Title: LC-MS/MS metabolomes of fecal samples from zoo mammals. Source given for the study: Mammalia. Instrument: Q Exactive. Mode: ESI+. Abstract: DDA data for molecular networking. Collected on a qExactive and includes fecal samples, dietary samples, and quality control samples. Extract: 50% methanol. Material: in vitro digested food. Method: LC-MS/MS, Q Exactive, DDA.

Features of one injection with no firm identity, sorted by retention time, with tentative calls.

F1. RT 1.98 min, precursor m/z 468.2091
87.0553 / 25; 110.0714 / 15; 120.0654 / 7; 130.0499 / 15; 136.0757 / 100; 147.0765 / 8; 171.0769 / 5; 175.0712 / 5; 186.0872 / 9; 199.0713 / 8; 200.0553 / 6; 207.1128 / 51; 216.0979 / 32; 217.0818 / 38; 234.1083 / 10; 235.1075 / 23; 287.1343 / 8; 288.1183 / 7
C20H30N5O8+; most likely C20H29N5O8 as [M+H]+. No structure assigned. Estimated probability 0.78.
Peak assignments: 288.1183 = C11H18N3O6+ | 287.1343 = C11H19N4O5+ | 235.1075 = C12H15N2O3+ | 234.1083 = C8H16N3O5+ | 217.0818 = C8H13N2O5+ | 216.0979 = C8H14N3O4+ | 207.1128 = C11H15N2O2+ | 200.0553 = C8H10NO5+ | 199.0713 = C8H11N2O4+ | 186.0872 = C7H12N3O3+ | 175.0712 = C6H11N2O4+ | 171.0769 = C7H11N2O3+ | 147.0765 = C5H11N2O3+ | 136.0757 = C8H10NO+ | 130.0499 = C5H8NO3+ | 120.0654 = C4H10NO3+ | 110.0714 = C5H8N3+ | 87.0553 = C3H7N2O+

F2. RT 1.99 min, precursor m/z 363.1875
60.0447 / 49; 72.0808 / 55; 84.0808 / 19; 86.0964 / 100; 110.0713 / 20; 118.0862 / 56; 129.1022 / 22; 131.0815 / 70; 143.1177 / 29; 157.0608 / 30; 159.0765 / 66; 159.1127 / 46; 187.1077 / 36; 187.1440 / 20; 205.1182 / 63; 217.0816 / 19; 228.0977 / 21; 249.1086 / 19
C14H27N4O7+; most likely C14H26N4O7 as [M+H]+. No structure assigned. Estimated probability 0.75.
Peak assignments: 249.1086 = C9H17N2O6+ | 228.0977 = C9H14N3O4+ | 217.0816 = C8H13N2O5+ | 205.1182 = C8H17N2O4+ | 187.1440 = C9H19N2O2+ | 187.1077 = C8H15N2O3+ | 159.1127 = C7H15N2O2+ | 159.0765 = C6H11N2O3+ | 157.0608 = C6H9N2O3+ | 143.1177 = C7H15N2O+ | 131.0815 = C5H11N2O2+ | 129.1022 = C6H13N2O+ | 118.0862 = C5H12NO2+ | 110.0713 = C5H8N3+ | 86.0964 = C5H12N+ | 84.0808 = C5H10N+ | 72.0808 = C4H10N+ | 60.0447 = C2H6NO+

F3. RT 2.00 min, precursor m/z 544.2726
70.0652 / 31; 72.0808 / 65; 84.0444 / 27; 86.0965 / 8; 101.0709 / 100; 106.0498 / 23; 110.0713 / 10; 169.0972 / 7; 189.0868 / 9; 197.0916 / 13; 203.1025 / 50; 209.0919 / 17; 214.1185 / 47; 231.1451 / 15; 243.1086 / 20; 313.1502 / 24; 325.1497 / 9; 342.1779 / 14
Ion formula probably C22H38N7O9+. Another ion of the same compound would help confirm this. Estimated probability 0.79.
Peak assignments: 342.1779 = C14H24N5O5+ | 243.1086 = C9H15N4O4+ | 231.1451 = C9H19N4O3+ | 214.1185 = C9H16N3O3+ | 209.0919 = C10H13N2O3+ | 203.1025 = C8H15N2O4+ | 197.0916 = C9H13N2O3+ | 189.0868 = C7H13N2O4+ | 169.0972 = C8H13N2O2+ | 110.0713 = C5H8N3+ | 106.0498 = C3H8NO3+ | 101.0709 = C4H9N2O+ | 86.0965 = C5H12N+ | 84.0444 = C4H6NO+ | 72.0808 = C4H10N+ | 70.0652 = C4H8N+

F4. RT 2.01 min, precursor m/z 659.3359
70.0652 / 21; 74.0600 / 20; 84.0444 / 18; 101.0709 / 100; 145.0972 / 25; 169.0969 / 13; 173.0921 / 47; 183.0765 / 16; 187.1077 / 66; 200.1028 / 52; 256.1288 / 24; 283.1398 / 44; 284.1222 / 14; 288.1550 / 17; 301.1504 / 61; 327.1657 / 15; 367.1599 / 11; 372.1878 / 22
Fragments with one fitting formula: 173.0921 C7H13N2O3+, 169.0969 C8H13N2O2+, 145.0972 C6H13N2O2+, 101.0709 C4H9N2O+, 84.0444 C4H6NO+, 74.0600 C3H8NO+, 70.0652 C4H8N+. Often a marker: 84.0444 (glutamate or glutamine fragment), 70.0652 (proline immonium); isomers are possible.

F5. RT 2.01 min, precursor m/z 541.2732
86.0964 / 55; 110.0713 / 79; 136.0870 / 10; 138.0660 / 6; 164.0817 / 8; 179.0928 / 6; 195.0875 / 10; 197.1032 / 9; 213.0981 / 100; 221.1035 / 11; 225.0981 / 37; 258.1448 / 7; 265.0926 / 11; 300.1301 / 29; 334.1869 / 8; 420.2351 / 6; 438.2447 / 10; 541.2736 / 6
C22H37N8O8+; most likely C22H36N8O8 as [M+H]+. No structure assigned. Estimated probability 0.72.
Candidates for C22H36N8O8 [M+H]+, with the chance of each: 0.09 CC(C)CC(N)C(=O)NC(CCC(N)=O)C(=O)NC(Cc1cnc[nH]1)C(=O)NC(CO)C(=O)NCC(=O)O (in silico) | 0.03 CCC(C)C(NC(=O)C(CCC(N)=O)NC(=O)C(N)CO)C(=O)NC(Cc1cnc[nH]1)C(=O)NCC(=O)O (in silico) | 0.88 other
Peak assignments: 541.2736 = precursor | 438.2447 = C19H32N7O5+ | 300.1301 = C11H18N5O5+ | 258.1448 = C11H20N3O4+ | 225.0981 = C9H13N4O3+ | 221.1035 = C10H13N4O2+ | 213.0981 = C8H13N4O3+ | 197.1032 = C8H13N4O2+ | 195.0875 = C8H11N4O2+ | 179.0928 = C8H11N4O+ | 164.0817 = C8H10N3O+ | 138.0660 = C6H8N3O+ | 136.0870 = C7H10N3+ | 110.0713 = C5H8N3+ | 86.0964 = C5H12N+

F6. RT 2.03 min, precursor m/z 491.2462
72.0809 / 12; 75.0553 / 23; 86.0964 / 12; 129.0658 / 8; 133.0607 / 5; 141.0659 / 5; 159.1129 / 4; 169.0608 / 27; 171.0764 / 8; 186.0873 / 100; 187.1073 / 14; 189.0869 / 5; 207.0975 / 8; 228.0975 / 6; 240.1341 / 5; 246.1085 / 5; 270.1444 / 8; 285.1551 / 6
C19H35N6O9+; most likely C19H34N6O9 as [M+H]+. No structure assigned. This scan alone may not settle the call. Estimated probability 0.92.
Peak assignments: 270.1444 = C12H20N3O4+ | 246.1085 = C9H16N3O5+ | 240.1341 = C11H18N3O3+ | 228.0975 = C9H14N3O4+ | 207.0975 = C7H15N2O5+ | 189.0869 = C7H13N2O4+ | 187.1073 = C8H15N2O3+ | 186.0873 = C7H12N3O3+ | 171.0764 = C7H11N2O3+ | 169.0608 = C7H9N2O3+ | 159.1129 = C7H15N2O2+ | 141.0659 = C6H9N2O2+ | 133.0607 = C4H9N2O3+ | 129.0658 = C5H9N2O2+ | 86.0964 = C5H12N+ | 75.0553 = C2H7N2O+ | 72.0809 = C4H10N+

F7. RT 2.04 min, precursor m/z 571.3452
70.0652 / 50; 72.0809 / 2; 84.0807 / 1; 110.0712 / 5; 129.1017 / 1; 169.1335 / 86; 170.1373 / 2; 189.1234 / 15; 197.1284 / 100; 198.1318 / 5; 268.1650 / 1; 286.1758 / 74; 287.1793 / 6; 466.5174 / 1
C26H47N6O8+; most likely C13H23N3O4 as [2M+H]+. No structure assigned. Another ion of the same compound would help confirm this. Estimated probability 0.76.
Peak assignments: 286.1758 = C13H24N3O4+ | 197.1284 = C10H17N2O2+ | 189.1234 = C8H17N2O3+ | 169.1335 = C9H17N2O+ | 110.0712 = C5H8N3+ | 70.0652 = C4H8N+

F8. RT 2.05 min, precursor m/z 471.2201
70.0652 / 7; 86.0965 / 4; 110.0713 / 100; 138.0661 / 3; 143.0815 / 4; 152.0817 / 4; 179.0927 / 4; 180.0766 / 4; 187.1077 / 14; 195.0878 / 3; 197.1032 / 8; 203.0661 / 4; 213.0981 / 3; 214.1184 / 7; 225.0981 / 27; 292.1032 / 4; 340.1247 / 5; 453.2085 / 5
C19H31N6O8+; most likely C19H30N6O8 as [M+H]+. No structure assigned. Likely class: Polypeptides. Estimated probability 0.76.
Peak assignments: 453.2085 = C19H29N6O7+ (H2O lost) | 340.1247 = C13H18N5O6+ | 225.0981 = C9H13N4O3+ | 214.1184 = C9H16N3O3+ | 197.1032 = C8H13N4O2+ | 187.1077 = C8H15N2O3+ | 179.0927 = C8H11N4O+ | 110.0713 = C5H8N3+ | 70.0652 = C4H8N+

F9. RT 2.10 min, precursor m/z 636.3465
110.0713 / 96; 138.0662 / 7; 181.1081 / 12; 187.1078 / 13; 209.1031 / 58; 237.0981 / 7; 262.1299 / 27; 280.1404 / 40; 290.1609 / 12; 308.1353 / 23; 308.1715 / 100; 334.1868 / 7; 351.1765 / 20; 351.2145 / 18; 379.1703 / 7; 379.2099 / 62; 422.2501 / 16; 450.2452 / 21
Ion formula probably C28H46N9O8+. Estimated probability 0.66.
Peak assignments: 450.2452 = C20H32N7O5+ | 351.2145 = C16H27N6O3+ | 308.1715 = C14H22N5O3+ | 308.1353 = C13H18N5O4+ | 290.1609 = C14H20N5O2+ | 280.1404 = C12H18N5O3+ | 262.1299 = C12H16N5O2+ | 237.0981 = C10H13N4O3+ | 209.1031 = C9H13N4O2+ | 187.1078 = C8H15N2O3+ | 181.1081 = C8H13N4O+ | 138.0662 = C6H8N3O+ | 110.0713 = C5H8N3+

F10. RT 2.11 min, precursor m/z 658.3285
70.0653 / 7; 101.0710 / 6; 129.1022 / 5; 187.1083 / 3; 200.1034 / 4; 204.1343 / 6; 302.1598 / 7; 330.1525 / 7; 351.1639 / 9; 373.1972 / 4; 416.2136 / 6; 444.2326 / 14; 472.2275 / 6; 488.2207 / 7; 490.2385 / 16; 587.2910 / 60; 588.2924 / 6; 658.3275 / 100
Fragments with one fitting formula: 129.1022 C6H13N2O+, 101.0710 C4H9N2O+, 70.0653 C4H8N+.

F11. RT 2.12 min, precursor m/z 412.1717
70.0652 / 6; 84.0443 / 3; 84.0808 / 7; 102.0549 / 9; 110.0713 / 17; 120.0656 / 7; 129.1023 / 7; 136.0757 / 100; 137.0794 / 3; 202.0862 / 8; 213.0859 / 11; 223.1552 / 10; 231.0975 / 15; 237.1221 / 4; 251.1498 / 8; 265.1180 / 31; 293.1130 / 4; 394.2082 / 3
[M+H]+ of C18H25N3O8; a weak lead is Tyr-Glu-Thr, CC(O)C(NC(=O)C(CCC(=O)O)NC(=O)C(N)Cc1ccc(O)cc1)C(=O)O or something close to it. Estimated probability 0.52.
Candidates for C18H25N3O8 [M+H]+, with the chance of each: 0.33 Tyr-Glu-Thr, CC(O)C(NC(=O)C(CCC(=O)O)NC(=O)C(N)Cc1ccc(O)cc1)C(=O)O | 0.67 other
Peak assignments: 265.1180 = C13H17N2O4+ | 231.0975 = C9H15N2O5+ | 202.0862 = C12H12NO2+ | 136.0757 = C8H10NO+ | 129.1023 = C6H13N2O+ | 120.0656 = C4H10NO3+ | 110.0713 = C5H8N3+ | 102.0549 = C4H8NO2+ | 84.0808 = C5H10N+ | 70.0652 = C4H8N+

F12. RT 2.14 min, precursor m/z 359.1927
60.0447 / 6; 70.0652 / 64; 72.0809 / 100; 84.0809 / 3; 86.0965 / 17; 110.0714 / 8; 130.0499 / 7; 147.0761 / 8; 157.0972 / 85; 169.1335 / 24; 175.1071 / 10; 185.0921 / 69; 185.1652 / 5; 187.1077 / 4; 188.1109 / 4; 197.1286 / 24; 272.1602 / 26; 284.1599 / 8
C15H27N4O6+; most likely C15H26N4O6 as [M+H]+. No structure assigned. Estimated probability 0.82.
Candidates for C15H26N4O6 [M+H]+, with the chance of each: 0.11 CC(C)C(NC(=O)C1CCCN1C(=O)C(N)CO)C(=O)NCC(=O)O (in silico) | 0.89 other
Peak assignments: 284.1599 = C13H22N3O4+ (C2H5NO2 lost) | 272.1602 = C12H22N3O4+ (C3H5NO2 lost) | 197.1286 = C10H17N2O2+ | 185.1652 = C10H21N2O+ | 185.0921 = C8H13N2O3+ | 175.1071 = C7H15N2O3+ | 169.1335 = C9H17N2O+ | 157.0972 = C7H13N2O2+ | 147.0761 = C5H11N2O3+ | 130.0499 = C5H8NO3+ | 110.0714 = C5H8N3+ | 86.0965 = C5H12N+ | 72.0809 = C4H10N+ | 70.0652 = C4H8N+ | 60.0447 = C2H6NO+

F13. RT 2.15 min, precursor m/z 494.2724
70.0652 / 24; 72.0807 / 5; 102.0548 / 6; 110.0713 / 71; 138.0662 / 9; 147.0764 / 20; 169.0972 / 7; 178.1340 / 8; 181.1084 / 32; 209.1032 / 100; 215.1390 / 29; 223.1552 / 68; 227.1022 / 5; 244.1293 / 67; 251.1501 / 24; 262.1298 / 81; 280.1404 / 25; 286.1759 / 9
C22H36N7O6+; most likely C22H35N7O6 as [M+H]+. No structure assigned. Likely class: Polypeptides. Estimated probability 0.78.
Peak assignments: 286.1759 = C13H24N3O4+ | 280.1404 = C12H18N5O3+ | 262.1298 = C12H16N5O2+ | 251.1501 = C12H19N4O2+ | 244.1293 = C10H18N3O4+ | 227.1022 = C10H15N2O4+ | 223.1552 = C11H19N4O+ | 215.1390 = C10H19N2O3+ | 209.1032 = C9H13N4O2+ | 181.1084 = C8H13N4O+ | 178.1340 = C10H16N3+ | 169.0972 = C8H13N2O2+ | 147.0764 = C5H11N2O3+ | 138.0662 = C6H8N3O+ | 110.0713 = C5H8N3+ | 102.0548 = C4H8NO2+ | 72.0807 = C4H10N+ | 70.0652 = C4H8N+

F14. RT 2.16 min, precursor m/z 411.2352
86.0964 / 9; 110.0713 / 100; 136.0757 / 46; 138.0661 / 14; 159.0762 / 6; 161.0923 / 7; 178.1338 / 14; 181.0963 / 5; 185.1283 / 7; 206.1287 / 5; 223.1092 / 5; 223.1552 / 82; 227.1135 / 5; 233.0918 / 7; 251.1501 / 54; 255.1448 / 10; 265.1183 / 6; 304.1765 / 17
Ion formula probably C18H31N6O5+. Likely class: Polypeptides. Estimated probability 0.59.
Peak assignments: 304.1765 = C15H22N5O2+ | 265.1183 = C13H17N2O4+ | 255.1448 = C11H19N4O3+ | 251.1501 = C12H19N4O2+ | 233.0918 = C12H13N2O3+ | 227.1135 = C9H15N4O3+ | 223.1552 = C11H19N4O+ | 206.1287 = C11H16N3O+ | 185.1283 = C9H17N2O2+ | 181.0963 = C9H13N2O2+ | 178.1338 = C10H16N3+ | 161.0923 = C6H13N2O3+ | 159.0762 = C6H11N2O3+ | 138.0661 = C6H8N3O+ | 136.0757 = C8H10NO+ | 110.0713 = C5H8N3+ | 86.0964 = C5H12N+

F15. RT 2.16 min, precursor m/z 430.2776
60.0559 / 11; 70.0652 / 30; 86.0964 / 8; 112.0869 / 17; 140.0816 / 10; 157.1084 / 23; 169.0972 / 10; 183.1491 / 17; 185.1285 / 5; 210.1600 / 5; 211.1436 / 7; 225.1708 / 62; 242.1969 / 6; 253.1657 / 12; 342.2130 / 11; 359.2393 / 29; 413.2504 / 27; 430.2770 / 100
Ion formula probably C18H36N7O5+. Estimated probability 0.57.
Peak assignments: 430.2770 = precursor | 413.2504 = C18H33N6O5+ (NH3 lost) | 359.2393 = C15H31N6O4+ (C3H5NO lost) | 342.2130 = C15H28N5O4+ (C3H8N2O lost) | 253.1657 = C12H21N4O2+ | 242.1969 = C11H24N5O+ | 225.1708 = C11H21N4O+ | 211.1436 = C11H19N2O2+ | 210.1600 = C11H20N3O+ | 185.1285 = C9H17N2O2+ | 183.1491 = C10H19N2O+ | 169.0972 = C8H13N2O2+ | 157.1084 = C6H13N4O+ | 140.0816 = C6H10N3O+ | 112.0869 = C5H10N3+ | 86.0964 = C5H12N+ | 70.0652 = C4H8N+

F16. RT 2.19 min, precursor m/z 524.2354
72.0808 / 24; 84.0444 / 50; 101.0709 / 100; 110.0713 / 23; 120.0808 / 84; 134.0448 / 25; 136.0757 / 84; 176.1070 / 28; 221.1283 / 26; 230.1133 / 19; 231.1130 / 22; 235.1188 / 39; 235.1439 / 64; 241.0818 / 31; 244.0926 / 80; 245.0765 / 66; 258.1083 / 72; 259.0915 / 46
Ion formula probably C23H34N5O9+. Estimated probability 0.55.
Peak assignments: 258.1083 = C10H16N3O5+ | 245.0765 = C9H13N2O6+ | 244.0926 = C9H14N3O5+ | 241.0818 = C10H13N2O5+ | 235.1439 = C13H19N2O2+ | 235.1188 = C11H15N4O2+ | 231.1130 = C13H15N2O2+ | 230.1133 = C9H16N3O4+ | 221.1283 = C12H17N2O2+ | 176.1070 = C11H14NO+ | 136.0757 = C8H10NO+ | 134.0448 = C4H8NO4+ | 120.0808 = C8H10N+ | 110.0713 = C5H8N3+ | 101.0709 = C4H9N2O+ | 84.0444 = C4H6NO+ | 72.0808 = C4H10N+

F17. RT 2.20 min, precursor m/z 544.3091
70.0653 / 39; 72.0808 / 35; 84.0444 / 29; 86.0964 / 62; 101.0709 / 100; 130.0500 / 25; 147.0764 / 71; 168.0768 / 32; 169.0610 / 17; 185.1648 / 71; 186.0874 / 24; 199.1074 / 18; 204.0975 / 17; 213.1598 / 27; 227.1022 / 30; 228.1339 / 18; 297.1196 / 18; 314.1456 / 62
Fragments with one fitting formula: 169.0610 C7H9N2O3+, 168.0768 C7H10N3O2+, 147.0764 C5H11N2O3+, 130.0500 C5H8NO3+, 101.0709 C4H9N2O+, 86.0964 C5H12N+, 84.0444 C4H6NO+, 72.0808 C4H10N+, 70.0653 C4H8N+. Often a marker: 86.0964 (leucine or isoleucine immonium), 84.0444 (glutamate or glutamine fragment), 70.0653 (proline immonium); isomers are possible.

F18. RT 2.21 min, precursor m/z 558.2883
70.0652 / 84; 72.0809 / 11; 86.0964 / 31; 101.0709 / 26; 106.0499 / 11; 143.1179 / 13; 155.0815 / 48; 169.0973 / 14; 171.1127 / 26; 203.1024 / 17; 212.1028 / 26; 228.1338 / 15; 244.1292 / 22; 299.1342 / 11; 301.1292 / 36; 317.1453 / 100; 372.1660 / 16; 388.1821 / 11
Ion formula probably C23H40N7O9+. This spectrum alone may not be enough to confirm it. Estimated probability 0.63.
Peak assignments: 388.1821 = C15H26N5O7+ | 372.1660 = C17H26NO8+ | 317.1453 = C12H21N4O6+ | 301.1292 = C15H17N4O3+ | 244.1292 = C10H18N3O4+ | 228.1338 = C10H18N3O3+ | 212.1028 = C9H14N3O3+ | 203.1024 = C8H15N2O4+ | 171.1127 = C8H15N2O2+ | 169.0973 = C8H13N2O2+ | 155.0815 = C7H11N2O2+ | 143.1179 = C7H15N2O+ | 106.0499 = C3H8NO3+ | 101.0709 = C4H9N2O+ | 86.0964 = C5H12N+ | 72.0809 = C4H10N+ | 70.0652 = C4H8N+

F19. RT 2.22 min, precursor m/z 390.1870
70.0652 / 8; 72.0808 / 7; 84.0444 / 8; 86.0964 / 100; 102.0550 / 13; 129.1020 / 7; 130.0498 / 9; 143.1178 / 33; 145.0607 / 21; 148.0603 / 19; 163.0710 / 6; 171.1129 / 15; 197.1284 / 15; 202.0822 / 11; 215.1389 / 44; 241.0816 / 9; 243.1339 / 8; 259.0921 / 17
[M+H]+ of C16H27N3O8; a weak lead is Leu-Glu-Glu, CC(C)CC(N)C(=O)NC(CCC(=O)O)C(=O)NC(CCC(=O)O)C(=O)O or something close to it. Likely class: Polypeptides. Estimated probability 0.52.
Candidates for C16H27N3O8 [M+H]+, with the chance of each: 0.40 Leu-Glu-Glu, CC(C)CC(N)C(=O)NC(CCC(=O)O)C(=O)NC(CCC(=O)O)C(=O)O | 0.06 Ile-Glu-Glu, CCC(C)C(N)C(=O)NC(CCC(=O)O)C(=O)NC(CCC(=O)O)C(=O)O | 0.54 other
Peak assignments: 259.0921 = C10H15N2O6+ | 243.1339 = C11H19N2O4+ | 241.0816 = C10H13N2O5+ | 215.1389 = C10H19N2O3+ | 202.0822 = C7H12N3O4+ | 197.1284 = C10H17N2O2+ | 171.1129 = C8H15N2O2+ | 163.0710 = C5H11N2O4+ | 148.0603 = C5H10NO4+ | 145.0607 = C5H9N2O3+ | 143.1178 = C7H15N2O+ | 130.0498 = C5H8NO3+ | 129.1020 = C6H13N2O+ | 102.0550 = C4H8NO2+ | 86.0964 = C5H12N+ | 84.0444 = C4H6NO+ | 72.0808 = C4H10N+ | 70.0652 = C4H8N+

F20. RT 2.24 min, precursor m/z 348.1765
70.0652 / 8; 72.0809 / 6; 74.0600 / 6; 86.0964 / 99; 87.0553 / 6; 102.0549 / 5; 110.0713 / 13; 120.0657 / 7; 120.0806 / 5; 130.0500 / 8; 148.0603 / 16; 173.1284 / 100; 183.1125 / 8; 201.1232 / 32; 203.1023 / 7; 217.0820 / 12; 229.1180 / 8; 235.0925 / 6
C14H26N3O7+; most likely C14H25N3O7 as [M+H]+. No structure assigned. Likely class: Polypeptides. Estimated probability 0.98.
Candidates for C14H25N3O7 [M+H]+, with the chance of each: 0.17 Leu-Ser-Glu, CC(C)CC(N)C(=O)NC(CO)C(=O)NC(CCC(=O)O)C(=O)O | 0.83 other
Peak assignments: 235.0925 = C8H15N2O6+ | 229.1180 = C10H17N2O4+ | 217.0820 = C8H13N2O5+ | 203.1023 = C8H15N2O4+ | 201.1232 = C9H17N2O3+ | 183.1125 = C9H15N2O2+ | 173.1284 = C8H17N2O2+ | 148.0603 = C5H10NO4+ | 130.0500 = C5H8NO3+ | 120.0806 = C8H10N+ | 120.0657 = C4H10NO3+ | 110.0713 = C5H8N3+ | 102.0549 = C4H8NO2+ | 87.0553 = C3H7N2O+ | 86.0964 = C5H12N+ | 74.0600 = C3H8NO+ | 72.0809 = C4H10N+ | 70.0652 = C4H8N+

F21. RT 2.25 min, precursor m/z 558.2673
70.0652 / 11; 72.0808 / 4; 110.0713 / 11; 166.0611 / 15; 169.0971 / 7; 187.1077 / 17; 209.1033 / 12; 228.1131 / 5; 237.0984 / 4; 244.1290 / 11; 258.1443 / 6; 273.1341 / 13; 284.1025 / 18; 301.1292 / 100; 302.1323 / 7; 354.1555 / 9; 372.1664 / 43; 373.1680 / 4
Ion formula probably C26H36N7O7+. Estimated probability 0.77.
Peak assignments: 372.1664 = C18H22N5O4+ | 301.1292 = C15H17N4O3+ | 284.1025 = C15H14N3O3+ | 258.1443 = C11H20N3O4+ | 244.1290 = C10H18N3O4+ | 228.1131 = C13H14N3O+ | 209.1033 = C9H13N4O2+ | 187.1077 = C8H15N2O3+ | 169.0971 = C8H13N2O2+ | 166.0611 = C7H8N3O2+ | 110.0713 = C5H8N3+ | 70.0652 = C4H8N+

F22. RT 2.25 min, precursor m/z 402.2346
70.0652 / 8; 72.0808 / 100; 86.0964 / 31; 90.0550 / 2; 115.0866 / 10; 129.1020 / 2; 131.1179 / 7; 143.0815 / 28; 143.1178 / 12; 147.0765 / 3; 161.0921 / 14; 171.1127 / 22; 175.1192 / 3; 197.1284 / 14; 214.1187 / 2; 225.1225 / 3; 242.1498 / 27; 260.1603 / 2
C17H32N5O6+; most likely C17H31N5O6 as [M+H]+. No structure assigned. Estimated probability 0.74.
Candidates for C17H31N5O6 [M+H]+, with the chance of each: 0.10 CC(N)C(=O)NC(C)C(=O)NC(C(=O)NC(C)C(=O)NC(C)C(=O)O)C(C)C (in silico) | 0.07 CC(N)C(=O)NC(C(=O)NC(C)C(=O)NC(C)C(=O)NC(C)C(=O)O)C(C)C | 0.83 other
Peak assignments: 242.1498 = C11H20N3O3+ | 197.1284 = C10H17N2O2+ | 171.1127 = C8H15N2O2+ | 161.0921 = C6H13N2O3+ | 143.1178 = C7H15N2O+ | 143.0815 = C6H11N2O2+ | 131.1179 = C6H15N2O+ | 115.0866 = C5H11N2O+ | 86.0964 = C5H12N+ | 72.0808 = C4H10N+ | 70.0652 = C4H8N+

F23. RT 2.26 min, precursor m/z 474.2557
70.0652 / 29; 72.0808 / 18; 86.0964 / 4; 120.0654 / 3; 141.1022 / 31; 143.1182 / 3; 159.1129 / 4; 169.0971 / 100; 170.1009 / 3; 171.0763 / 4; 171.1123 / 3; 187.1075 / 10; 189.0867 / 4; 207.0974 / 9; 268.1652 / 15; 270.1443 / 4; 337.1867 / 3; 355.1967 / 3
C20H36N5O8+; most likely C20H35N5O8 as [M+H]+. No structure assigned. Estimated probability 0.78.
Peak assignments: 270.1443 = C12H20N3O4+ | 268.1652 = C13H22N3O3+ | 207.0974 = C7H15N2O5+ | 189.0867 = C7H13N2O4+ | 187.1075 = C8H15N2O3+ | 169.0971 = C8H13N2O2+ | 141.1022 = C7H13N2O+ | 72.0808 = C4H10N+ | 70.0652 = C4H8N+

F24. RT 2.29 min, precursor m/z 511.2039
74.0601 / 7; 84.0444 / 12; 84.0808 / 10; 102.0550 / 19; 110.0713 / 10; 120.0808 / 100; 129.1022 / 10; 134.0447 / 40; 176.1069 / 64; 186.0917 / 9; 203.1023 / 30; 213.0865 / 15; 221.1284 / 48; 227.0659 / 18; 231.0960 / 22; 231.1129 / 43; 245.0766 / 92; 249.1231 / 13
Ion formula probably C22H31N4O10+. Estimated probability 0.56.
Peak assignments: 249.1231 = C13H17N2O3+ | 245.0766 = C9H13N2O6+ | 231.1129 = C13H15N2O2+ | 227.0659 = C9H11N2O5+ | 221.1284 = C12H17N2O2+ | 213.0865 = C9H13N2O4+ | 203.1023 = C8H15N2O4+ | 186.0917 = C12H12NO+ | 176.1069 = C11H14NO+ | 134.0447 = C4H8NO4+ | 129.1022 = C6H13N2O+ | 120.0808 = C8H10N+ | 110.0713 = C5H8N3+ | 102.0550 = C4H8NO2+ | 84.0808 = C5H10N+ | 84.0444 = C4H6NO+ | 74.0601 = C3H8NO+

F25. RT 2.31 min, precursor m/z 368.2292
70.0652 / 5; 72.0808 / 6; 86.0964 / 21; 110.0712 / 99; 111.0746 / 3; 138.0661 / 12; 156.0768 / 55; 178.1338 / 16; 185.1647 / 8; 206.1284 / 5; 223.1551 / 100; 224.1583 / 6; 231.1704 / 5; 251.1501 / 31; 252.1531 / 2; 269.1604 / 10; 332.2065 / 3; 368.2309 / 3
[M+H]+ of C17H29N5O4; a weak lead is CC(C)CC(NC(=O)C(N)Cc1cnc[nH]1)C(=O)NC(C(=O)O)C(C)C or something close to it. Estimated probability 0.51.
Peak assignments: 368.2309 = precursor | 269.1604 = C12H21N4O3+ (C5H9NO lost) | 251.1501 = C12H19N4O2+ | 231.1704 = C11H23N2O3+ | 223.1551 = C11H19N4O+ | 206.1284 = C11H16N3O+ | 185.1647 = C10H21N2O+ | 178.1338 = C10H16N3+ | 156.0768 = C6H10N3O2+ | 138.0661 = C6H8N3O+ | 110.0712 = C5H8N3+ | 86.0964 = C5H12N+ | 72.0808 = C4H10N+ | 70.0652 = C4H8N+
